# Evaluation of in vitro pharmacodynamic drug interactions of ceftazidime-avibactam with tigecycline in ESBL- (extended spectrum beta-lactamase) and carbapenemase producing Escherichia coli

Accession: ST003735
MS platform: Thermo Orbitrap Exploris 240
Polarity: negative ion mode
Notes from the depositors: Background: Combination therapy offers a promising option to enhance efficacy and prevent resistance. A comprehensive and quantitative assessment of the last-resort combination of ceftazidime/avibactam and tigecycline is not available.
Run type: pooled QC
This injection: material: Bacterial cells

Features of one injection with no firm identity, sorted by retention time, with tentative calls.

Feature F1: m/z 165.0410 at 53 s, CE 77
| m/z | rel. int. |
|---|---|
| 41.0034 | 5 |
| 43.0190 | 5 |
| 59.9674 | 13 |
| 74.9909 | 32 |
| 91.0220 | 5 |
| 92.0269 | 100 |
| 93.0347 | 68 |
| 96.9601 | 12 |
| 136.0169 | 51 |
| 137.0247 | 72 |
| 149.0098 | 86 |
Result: Unassigned. The spectrum may be mixed.

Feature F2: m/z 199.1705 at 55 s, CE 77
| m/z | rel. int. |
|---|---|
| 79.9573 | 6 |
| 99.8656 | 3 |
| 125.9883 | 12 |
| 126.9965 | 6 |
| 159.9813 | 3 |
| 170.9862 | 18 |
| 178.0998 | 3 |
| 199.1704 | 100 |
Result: Composition C12H23O2-; not identified further.

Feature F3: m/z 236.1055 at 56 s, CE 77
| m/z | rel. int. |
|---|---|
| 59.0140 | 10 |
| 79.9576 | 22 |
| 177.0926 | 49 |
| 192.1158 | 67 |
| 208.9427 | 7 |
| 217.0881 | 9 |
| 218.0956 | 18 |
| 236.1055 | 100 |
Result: Losses from the precursor: H2O to 218.0956, CO2 to 192.1158.

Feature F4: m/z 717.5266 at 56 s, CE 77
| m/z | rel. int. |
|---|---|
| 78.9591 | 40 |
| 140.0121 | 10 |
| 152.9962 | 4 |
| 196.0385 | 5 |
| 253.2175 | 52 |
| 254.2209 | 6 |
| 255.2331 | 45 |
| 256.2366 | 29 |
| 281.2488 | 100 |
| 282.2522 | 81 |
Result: Tentatively the lipid PE 34:1 (C39H76NO8P, [M-H]-). The selected precursor is its M+1 isotope peak.

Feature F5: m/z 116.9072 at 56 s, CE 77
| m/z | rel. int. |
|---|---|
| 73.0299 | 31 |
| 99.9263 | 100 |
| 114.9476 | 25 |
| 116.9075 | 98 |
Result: Best ion formula, uncertain: CCl3-.

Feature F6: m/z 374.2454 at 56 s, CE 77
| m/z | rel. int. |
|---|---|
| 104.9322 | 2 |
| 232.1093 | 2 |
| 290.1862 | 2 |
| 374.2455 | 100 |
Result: Best ion formula, uncertain: C21H32N3O3-.

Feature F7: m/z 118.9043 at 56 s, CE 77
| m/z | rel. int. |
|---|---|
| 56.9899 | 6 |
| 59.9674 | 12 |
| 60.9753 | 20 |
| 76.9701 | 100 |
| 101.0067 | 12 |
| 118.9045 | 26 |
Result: Likely inorganic or metal-containing ion.

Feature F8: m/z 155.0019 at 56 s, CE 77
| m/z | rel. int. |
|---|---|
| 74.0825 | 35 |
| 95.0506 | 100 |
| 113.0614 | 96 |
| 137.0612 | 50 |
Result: Best ion formula, uncertain: C3H7O5S-. A better scan would help confirm this. Some main peaks are unassigned, so the spectrum may be mixed.

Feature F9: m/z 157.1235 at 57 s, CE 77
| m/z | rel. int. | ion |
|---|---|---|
| 59.0141 | 7 | C2H3O2- (C7H14 lost) |
| 63.8947 | 1 |  |
| 115.0243 | 1 |  |
| 157.1237 | 100 | C9H17O2- precursor |
Result: Likely formula C9H18O2 ([M-H]-, ion C9H17O2-).
Ranked candidates for C9H18O2 [M-H]-: Heptyl acetate, CCCCCCCOC(C)=O, p=28%; other, p=72%

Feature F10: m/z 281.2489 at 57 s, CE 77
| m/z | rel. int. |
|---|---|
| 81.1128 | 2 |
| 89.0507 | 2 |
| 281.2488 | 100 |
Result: Composition C18H33O2-; not identified further. A better scan would help confirm this.

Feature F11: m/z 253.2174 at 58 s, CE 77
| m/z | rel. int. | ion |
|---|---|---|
| 54.0492 | 1 |  |
| 209.1554 | 17 | C13H21O2- (C3H8 lost) |
| 253.2175 | 100 | C16H29O2- precursor |
Result: Likely formula C16H30O2 ([M-H]-, ion C16H29O2-). A better scan would help confirm this.

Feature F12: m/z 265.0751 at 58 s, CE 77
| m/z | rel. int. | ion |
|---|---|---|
| 59.0141 | 37 | C2H3O2- |
| 79.9576 | 36 |  |
| 96.9601 | 100 | HO4S- |
Result: Best ion formula, uncertain: C10H17O6S-.

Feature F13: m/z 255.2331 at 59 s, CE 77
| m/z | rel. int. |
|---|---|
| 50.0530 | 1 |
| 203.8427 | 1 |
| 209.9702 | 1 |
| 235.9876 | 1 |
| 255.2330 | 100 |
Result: Composition C16H31O2-; not identified further. Possibly formed in the source.

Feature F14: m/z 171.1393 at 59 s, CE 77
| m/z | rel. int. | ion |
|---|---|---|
| 52.0061 | 6 |  |
| 59.0139 | 7 | C2H3O2- |
| 91.0964 | 7 |  |
| 111.0823 | 9 | C7H11O- (C3H8O lost) |
| 171.1394 | 100 | C10H19O2- precursor |
Result: Likely formula C10H20O2 ([M-H]-, ion C10H19O2-).
Ranked candidates for C10H20O2 [M-H]-: Terpin, CC1(O)CCC(C(C)(C)O)CC1, p=11%; other, p=89%

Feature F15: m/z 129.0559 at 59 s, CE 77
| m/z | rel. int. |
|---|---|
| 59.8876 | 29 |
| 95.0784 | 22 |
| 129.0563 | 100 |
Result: Composition C6H9O3-; not identified further. A better scan would help confirm this.

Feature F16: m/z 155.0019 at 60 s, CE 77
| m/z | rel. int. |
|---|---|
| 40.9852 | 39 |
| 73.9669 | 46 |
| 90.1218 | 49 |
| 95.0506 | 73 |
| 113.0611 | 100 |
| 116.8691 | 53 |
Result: Best ion formula, uncertain: C3H7O5S-. A better scan would help confirm this. Some main peaks are unassigned, so the spectrum may be mixed.

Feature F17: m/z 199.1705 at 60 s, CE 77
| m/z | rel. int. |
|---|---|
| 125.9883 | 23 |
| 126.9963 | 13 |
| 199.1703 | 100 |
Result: Composition C12H23O2-; not identified further. A better scan would help confirm this.

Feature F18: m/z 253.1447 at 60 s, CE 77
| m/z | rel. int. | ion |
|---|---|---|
| 60.9495 | 11 |  |
| 69.0186 | 12 |  |
| 131.8290 | 12 |  |
| 139.0508 | 12 |  |
| 209.1543 | 100 | C13H21O2- (CO2 lost) |
Result: Likely formula C14H22O4 ([M-H]-, ion C14H21O4-). The spectrum may be mixed.
Ranked candidates for C14H22O4 [M-H]-: C=C1C(=O)OC(CCCCCCCC)C1C(=O)O, p=36%; 4-methyl-2-octyl-5-oxo-2H-furan-3-carboxylic acid, CCCCCCCCC1OC(=O)C(C)=C1C(=O)O, p=3%; other, p=61%

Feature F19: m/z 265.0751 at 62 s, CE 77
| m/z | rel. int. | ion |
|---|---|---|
| 59.0139 | 100 | C2H3O2- |
| 61.9607 | 25 |  |
| 96.9603 | 69 | HO4S- |
Result: Best ion formula, uncertain: C10H17O6S-.

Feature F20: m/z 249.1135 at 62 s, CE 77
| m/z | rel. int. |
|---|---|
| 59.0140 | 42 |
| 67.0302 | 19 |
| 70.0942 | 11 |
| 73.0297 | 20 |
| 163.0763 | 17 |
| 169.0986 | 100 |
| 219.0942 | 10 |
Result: Best ion formula, uncertain: C14H17O4-. Some main peaks are unassigned, so the spectrum may be mixed. The spectrum may be mixed.

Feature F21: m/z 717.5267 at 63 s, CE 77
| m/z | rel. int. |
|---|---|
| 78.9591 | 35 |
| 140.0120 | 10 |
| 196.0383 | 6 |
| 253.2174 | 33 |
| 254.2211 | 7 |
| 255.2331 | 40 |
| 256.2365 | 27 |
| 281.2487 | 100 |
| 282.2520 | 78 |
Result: Probably PE 34:1, C39H76NO8P, as [M-H]-. The selected precursor is its M+1 isotope peak.

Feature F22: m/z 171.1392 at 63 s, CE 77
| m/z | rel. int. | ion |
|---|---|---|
| 47.9635 | 13 |  |
| 59.0141 | 15 | C2H3O2- |
| 89.0725 | 10 |  |
| 111.0826 | 10 | C7H11O- (C3H8O lost) |
| 127.1130 | 20 | C8H15O- (C2H4O lost) |
| 153.0926 | 13 |  |
| 171.1393 | 100 | C10H19O2- precursor |
Result: Likely formula C10H20O2 ([M-H]-, ion C10H19O2-). A better scan would help confirm this. The spectrum may be mixed.
